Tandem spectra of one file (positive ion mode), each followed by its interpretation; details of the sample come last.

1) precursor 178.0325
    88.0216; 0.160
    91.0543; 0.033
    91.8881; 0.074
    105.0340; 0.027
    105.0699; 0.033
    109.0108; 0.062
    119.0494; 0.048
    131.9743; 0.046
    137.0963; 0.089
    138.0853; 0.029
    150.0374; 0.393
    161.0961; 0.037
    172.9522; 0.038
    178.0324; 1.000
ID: Mass differences fit CO to 150.0374. Candidate ion formulas, none certain: C9H8NOS+ (score 0.74, explains 48%). If C9H8NOS+: fragments: 150.0374 C8H8NS+, 119.0494 C8H7O+, 109.0108 C6H5S+. Eluted at 194 s.

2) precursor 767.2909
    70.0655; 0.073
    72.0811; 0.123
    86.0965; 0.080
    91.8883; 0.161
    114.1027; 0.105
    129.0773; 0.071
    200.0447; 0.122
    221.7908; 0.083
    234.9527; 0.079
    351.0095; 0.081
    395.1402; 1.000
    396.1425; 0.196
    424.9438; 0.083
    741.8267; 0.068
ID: Tentatively Desacetyldiltiazem, COc1ccc(C2Sc3ccccc3N(CCN(C)C)C(=O)C2O)cc1 or a related isomer (C20H24N2O3S, [2M+Na]+). This ion alone may not settle the call. (p = 0.62). Eluted at 195 s.

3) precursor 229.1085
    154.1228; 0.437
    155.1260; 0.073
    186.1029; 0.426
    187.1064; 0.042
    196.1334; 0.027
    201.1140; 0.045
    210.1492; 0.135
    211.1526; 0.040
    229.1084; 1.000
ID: Mass differences fit CO to 201.1140, HNCO to 186.1029. Best ion formula, uncertain: C12H13N4O+. A better scan would help confirm this. Eluted at 195 s.

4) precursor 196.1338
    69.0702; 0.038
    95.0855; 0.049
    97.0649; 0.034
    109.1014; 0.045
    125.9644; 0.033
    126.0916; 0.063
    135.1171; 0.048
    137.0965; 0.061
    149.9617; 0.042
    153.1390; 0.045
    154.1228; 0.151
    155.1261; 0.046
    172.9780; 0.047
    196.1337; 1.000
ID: Mass differences fit C2H2O to 154.1228. Fragments: 154.1228 C9H16NO+, 137.0965 C9H13O+, 126.0916 C7H12NO+, 95.0855 C7H11+. Best ion formula, uncertain: C11H18NO2+. (p = 0.56). Eluted at 196 s.

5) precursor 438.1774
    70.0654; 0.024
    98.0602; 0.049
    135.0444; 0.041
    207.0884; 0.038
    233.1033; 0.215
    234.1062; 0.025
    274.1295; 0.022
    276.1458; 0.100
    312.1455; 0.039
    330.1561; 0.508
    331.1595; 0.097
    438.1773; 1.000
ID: Main product ions: 330.1561 C16H20N5O3+, 233.1033 C11H13N4O2+. Tentatively COc1cc2c(N)nc(N3CCN(C(=O)C4COc5ccccc5O4)CC3)nc2cc1O or a related isomer (C22H23N5O5, [M+H]+). (p = 0.51). Eluted at 196 s.
Candidates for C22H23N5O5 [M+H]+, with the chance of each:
41% COc1cc2c(N)nc(N3CCN(C(=O)C4COc5ccccc5O4)CC3)nc2cc1O
39% COc1cc2nc(N3CCN(C(=O)C4COc5ccccc5O4)CC3)nc(N)c2cc1O
20% none of these

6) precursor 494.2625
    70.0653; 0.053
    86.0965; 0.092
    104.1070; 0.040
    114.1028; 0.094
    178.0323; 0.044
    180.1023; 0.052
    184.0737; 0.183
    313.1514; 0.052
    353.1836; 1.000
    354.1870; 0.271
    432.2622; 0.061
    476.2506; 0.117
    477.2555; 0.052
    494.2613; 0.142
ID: Fragments with one fitting formula: 114.1028 C5H12N3+, 86.0965 C5H12N+, 70.0653 C4H8N+. Eluted at 198 s.

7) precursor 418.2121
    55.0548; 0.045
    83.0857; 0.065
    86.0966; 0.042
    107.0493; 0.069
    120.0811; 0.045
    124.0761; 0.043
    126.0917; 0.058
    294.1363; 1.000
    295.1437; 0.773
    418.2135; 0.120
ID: Fragments with one fitting formula: 126.0917 C7H12NO+, 107.0493 C7H7O+, 83.0857 C6H11+. Candidate ion formulas, none certain: C25H28N3O3+ (score 0.09, explains 87%). Eluted at 198 s.

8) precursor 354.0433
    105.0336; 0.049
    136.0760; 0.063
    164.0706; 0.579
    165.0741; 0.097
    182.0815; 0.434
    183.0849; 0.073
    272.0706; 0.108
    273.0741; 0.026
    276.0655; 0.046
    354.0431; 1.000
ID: Fragment formulas: 272.0706 C18H10NO2+, 105.0336 C7H5O+. Best ion formula, uncertain: C18H12NO5S+. Eluted at 199 s.

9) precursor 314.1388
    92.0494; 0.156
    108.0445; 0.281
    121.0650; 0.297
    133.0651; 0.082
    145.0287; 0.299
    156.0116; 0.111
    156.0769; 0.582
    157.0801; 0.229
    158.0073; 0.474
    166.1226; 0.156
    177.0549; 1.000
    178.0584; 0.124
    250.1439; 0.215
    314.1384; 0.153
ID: Tentatively feruloyltyramine, COc1cc(C=CC(=O)NCCc2ccc(O)cc2)ccc1O (C18H19NO4, [M+H]+). (p = 0.57). Eluted at 202 s.
Candidates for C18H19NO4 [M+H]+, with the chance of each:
57% feruloyltyramine, COc1cc(C=CC(=O)NCCc2ccc(O)cc2)ccc1O
3% COc1ccc(C=CC(=O)NCCc2ccc(O)cc2)cc1O
40% none of these

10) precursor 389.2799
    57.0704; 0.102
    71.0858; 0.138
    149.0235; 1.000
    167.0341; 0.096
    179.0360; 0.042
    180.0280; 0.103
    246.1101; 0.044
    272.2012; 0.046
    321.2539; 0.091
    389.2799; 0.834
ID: Composition C23H37N2O3+; not identified further. A better scan would help confirm this. (p = 0.94). Eluted at 202 s.
Candidates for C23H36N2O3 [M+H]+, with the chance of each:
16% o-Hydroxyfinasteride, CC(C)(CO)NC(=O)C1CCC2C3CCC4NC(=O)C=CC4(C)C3CCC12C
5% CC(C)C1CCC(C(=O)NC(Cc2ccccc2)C(=O)OCC(C)(C)N)CC1 (in silico)
79% none of these

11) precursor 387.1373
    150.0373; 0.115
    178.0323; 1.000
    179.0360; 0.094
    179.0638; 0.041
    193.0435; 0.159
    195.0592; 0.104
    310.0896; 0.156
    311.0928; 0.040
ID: Fragment formulas: 193.0435 C9H9N2OS+, 178.0323 C9H8NOS+. Tentatively COc1ccc(C2Sc3ccccc3N(CCN)C(=O)C2OC(C)=O)cc1 (C20H22N2O4S, [M+H]+). Class: Benzothiazepines. (p = 0.67). Eluted at 204 s.
Candidates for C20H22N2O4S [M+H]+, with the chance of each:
67% COc1ccc(C2Sc3ccccc3N(CCN)C(=O)C2OC(C)=O)cc1
33% none of these

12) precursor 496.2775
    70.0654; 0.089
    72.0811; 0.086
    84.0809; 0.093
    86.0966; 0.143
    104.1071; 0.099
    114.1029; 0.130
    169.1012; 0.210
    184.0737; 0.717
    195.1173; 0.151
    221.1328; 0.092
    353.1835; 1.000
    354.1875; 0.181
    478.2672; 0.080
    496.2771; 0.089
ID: Fragments with one fitting formula: 169.1012 C13H13+, 114.1029 C5H12N3+, 86.0966 C5H12N+. Eluted at 205 s.

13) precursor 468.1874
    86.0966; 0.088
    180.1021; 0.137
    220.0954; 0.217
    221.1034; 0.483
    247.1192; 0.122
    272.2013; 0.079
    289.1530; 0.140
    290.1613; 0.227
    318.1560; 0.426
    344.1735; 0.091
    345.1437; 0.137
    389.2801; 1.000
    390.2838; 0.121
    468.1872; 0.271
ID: Best ion formula, uncertain: C23H26N5O6+. (p = 0.59). Eluted at 205 s.
Candidates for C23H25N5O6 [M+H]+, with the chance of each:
30% COc1cc2nc(N3CCN(C(=O)C4COc5cc(O)ccc5O4)CC3)nc(N)c2cc1OC
16% COc1cc2nc(N3CCN(C(=O)C4COc5ccc(O)cc5O4)CC3)nc(N)c2cc1OC
54% none of these

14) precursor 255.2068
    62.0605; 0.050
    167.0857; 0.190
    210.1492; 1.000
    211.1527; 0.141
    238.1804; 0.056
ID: Mass differences fit C2H7N to 210.1492. Peaks explained: 238.1804 C14H24NO2+, 210.1492 C12H20NO2+, 62.0605 C2H8NO+. Best ion formula, uncertain: C14H27N2O2+. (p = 0.77). Eluted at 207 s.

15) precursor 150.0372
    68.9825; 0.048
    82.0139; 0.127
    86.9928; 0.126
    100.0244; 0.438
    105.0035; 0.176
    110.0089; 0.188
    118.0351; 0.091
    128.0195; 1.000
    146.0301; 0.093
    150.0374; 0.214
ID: Likely magnesium adduct ion: MgC3H10O5+. (p = 0.53). Eluted at 208 s.

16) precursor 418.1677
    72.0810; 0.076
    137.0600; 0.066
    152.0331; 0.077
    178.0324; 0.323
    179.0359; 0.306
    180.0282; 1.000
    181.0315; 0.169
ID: Fragments with one fitting formula: 137.0600 C8H9O2+, 72.0810 C4H10N+. Eluted at 209 s.

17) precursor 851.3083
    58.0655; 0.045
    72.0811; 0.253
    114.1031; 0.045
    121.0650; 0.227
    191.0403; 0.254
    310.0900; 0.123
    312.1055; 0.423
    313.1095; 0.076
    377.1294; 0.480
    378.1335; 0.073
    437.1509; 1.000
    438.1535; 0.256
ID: Fragments with one fitting formula: 121.0650 C8H9O+, 72.0811 C4H10N+. Eluted at 210 s.

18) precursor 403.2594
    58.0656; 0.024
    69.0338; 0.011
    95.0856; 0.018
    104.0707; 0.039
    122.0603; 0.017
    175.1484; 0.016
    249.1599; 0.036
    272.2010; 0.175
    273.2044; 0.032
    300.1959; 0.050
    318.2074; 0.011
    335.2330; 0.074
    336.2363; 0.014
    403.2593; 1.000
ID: Fragment formulas: 335.2330 C19H31N2O3+, 300.1959 C19H26NO2+, 272.2010 C18H26NO+, 249.1599 C14H21N2O2+, 104.0707 C4H10NO2+, 58.0656 C3H8N+. Tentatively Mandelicacidbenzylester, CC(C)(NC(=O)C1CCC2C3CCC4NC(=O)C=CC4(C)C3CCC12C)C(=O)O (C23H34N2O4, [M+H]+). (p = 0.57). Eluted at 215 s.
Candidates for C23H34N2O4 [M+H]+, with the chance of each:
57% Mandelicacidbenzylester, CC(C)(NC(=O)C1CCC2C3CCC4NC(=O)C=CC4(C)C3CCC12C)C(=O)O
43% none of these

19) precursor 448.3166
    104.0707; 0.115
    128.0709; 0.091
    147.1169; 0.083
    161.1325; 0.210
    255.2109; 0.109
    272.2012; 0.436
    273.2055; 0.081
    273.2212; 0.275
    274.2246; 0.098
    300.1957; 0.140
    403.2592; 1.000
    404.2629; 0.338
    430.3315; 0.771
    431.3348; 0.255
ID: Mass differences fit C2H7N to 403.2592. Fragment formulas: 403.2592 C23H35N2O4+, 273.2212 C19H29O+, 272.2012 C18H26NO+. Best ion formula, uncertain: C25H42N3O4+. (p = 0.76). Eluted at 215 s.

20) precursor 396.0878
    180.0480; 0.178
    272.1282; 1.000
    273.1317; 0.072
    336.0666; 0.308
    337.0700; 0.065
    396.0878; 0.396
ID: Mass differences fit C2H4O2 to 336.0666. Candidate ion formulas, none certain: C19H19NNaO5S+ (score 0.19, explains 75%). Eluted at 221 s.

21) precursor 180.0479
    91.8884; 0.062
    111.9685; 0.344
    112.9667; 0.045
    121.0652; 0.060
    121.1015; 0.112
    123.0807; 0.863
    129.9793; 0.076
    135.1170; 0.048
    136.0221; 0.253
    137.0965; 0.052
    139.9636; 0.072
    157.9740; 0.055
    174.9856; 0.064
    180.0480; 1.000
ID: Fragments with one fitting formula: 121.0652 C8H9O+. Eluted at 221 s.

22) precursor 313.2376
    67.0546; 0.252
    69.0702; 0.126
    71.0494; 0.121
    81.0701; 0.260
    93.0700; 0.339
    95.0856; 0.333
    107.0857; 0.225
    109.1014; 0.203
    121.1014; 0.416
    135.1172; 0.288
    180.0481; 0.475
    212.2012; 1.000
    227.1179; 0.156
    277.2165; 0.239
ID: Mass differences fit 2 H2O to 277.2165. Fragments with one fitting formula: 121.1014 C9H13+, 95.0856 C7H11+, 93.0700 C7H9+. Eluted at 222 s.

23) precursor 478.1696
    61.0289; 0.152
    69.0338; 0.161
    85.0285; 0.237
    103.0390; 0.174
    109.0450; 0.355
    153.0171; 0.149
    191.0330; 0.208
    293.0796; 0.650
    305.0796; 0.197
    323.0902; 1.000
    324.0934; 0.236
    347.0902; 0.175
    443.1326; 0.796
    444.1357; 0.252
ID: Mass differences fit H2O + NH3 to 443.1326. Fragments: 443.1326 C24H24FO5S+, 109.0450 C7H6F+, 85.0285 C4H5O2+. C24H29FNO6S+; most likely C24H25FO6S as [M+NH4]+. No structure assigned. (p = 0.84). Eluted at 222 s.

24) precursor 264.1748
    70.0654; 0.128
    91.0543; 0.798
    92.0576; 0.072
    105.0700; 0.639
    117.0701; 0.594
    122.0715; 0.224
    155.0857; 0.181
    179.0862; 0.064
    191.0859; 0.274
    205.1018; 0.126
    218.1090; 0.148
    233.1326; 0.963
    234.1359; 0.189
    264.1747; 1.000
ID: Mass differences fit CH5N to 233.1326, C3H9N to 205.1018. Assigned ions: 233.1326 C18H17+, 91.0543 C7H7+. [M+H]+ of C19H21N, probably Nortriptyline, CNCCC=C1c2ccccc2CCc2ccccc21. (p = 0.74). Eluted at 222 s.
Candidates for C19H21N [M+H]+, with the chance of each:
74% Nortriptyline, CNCCC=C1c2ccccc2CCc2ccccc21
26% none of these

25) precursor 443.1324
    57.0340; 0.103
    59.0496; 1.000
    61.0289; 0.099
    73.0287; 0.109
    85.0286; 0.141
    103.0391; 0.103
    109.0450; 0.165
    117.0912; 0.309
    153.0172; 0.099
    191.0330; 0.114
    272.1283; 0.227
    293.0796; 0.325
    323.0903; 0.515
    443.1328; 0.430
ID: Fragments with one fitting formula: 117.0912 C6H13O2+, 85.0286 C4H5O2+, 59.0496 C3H7O+. Eluted at 223 s.

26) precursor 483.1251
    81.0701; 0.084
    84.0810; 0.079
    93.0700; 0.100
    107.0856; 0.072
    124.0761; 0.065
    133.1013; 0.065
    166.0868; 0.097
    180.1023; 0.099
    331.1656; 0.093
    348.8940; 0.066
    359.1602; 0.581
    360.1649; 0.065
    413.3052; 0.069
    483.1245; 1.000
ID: Candidate ion formulas, none certain: C20H23N2O12+ (score 0.57, explains 70%). If right, neutral C20H22N2O12, [M+H]+. If C20H23N2O12+: fragments: 180.1023 C10H14NO2+, 166.0868 C9H12NO2+, 93.0700 C7H9+. Eluted at 223 s.

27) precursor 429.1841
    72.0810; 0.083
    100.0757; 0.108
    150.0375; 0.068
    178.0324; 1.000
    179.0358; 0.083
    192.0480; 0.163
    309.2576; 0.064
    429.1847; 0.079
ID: Main product ions: 192.0480 C10H10NOS+, 178.0324 C9H8NOS+. C23H29N2O4S+; most likely C23H28N2O4S as [M+H]+. No structure assigned. Class: Benzothiazepines. (p = 0.89). Eluted at 224 s.
Candidates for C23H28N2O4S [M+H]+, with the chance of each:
14% CCOc1ccc(C2Sc3ccccc3N(CCN(C)C)C(=O)C2OC(C)=O)cc1 (in silico)
4% COc1ccc(C2Sc3ccccc3N(CCN(C)C)C(=O)C2OC2OC2C)cc1
82% none of these

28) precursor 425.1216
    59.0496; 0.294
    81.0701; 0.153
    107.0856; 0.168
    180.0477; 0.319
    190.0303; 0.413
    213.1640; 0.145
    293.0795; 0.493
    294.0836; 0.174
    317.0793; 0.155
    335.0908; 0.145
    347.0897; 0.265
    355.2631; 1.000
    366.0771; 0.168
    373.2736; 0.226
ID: Mass differences fit C5H8O4 to 293.0795. Fragments with one fitting formula: 107.0856 C8H11+, 81.0701 C6H9+, 59.0496 C3H7O+. Eluted at 225 s.

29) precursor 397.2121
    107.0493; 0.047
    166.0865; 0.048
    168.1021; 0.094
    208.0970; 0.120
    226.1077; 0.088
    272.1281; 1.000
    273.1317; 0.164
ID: Best ion formula, uncertain: C23H29N2O4+. A better scan would help confirm this. (p = 0.77). Eluted at 225 s.
